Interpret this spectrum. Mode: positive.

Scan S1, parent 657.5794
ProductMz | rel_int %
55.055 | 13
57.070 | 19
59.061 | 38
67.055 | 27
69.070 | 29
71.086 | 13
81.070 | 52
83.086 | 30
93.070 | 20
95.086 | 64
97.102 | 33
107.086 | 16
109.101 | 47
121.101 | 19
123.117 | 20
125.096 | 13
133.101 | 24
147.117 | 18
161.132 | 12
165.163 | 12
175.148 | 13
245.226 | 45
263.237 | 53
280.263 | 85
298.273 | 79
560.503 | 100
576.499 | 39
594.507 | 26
Fragments with one fitting formula: 109.101 C8H13+, 97.102 C7H13+, 95.086 C7H11+, 81.070 C6H9+, 59.061 C2H7N2+. Collision energy 30.
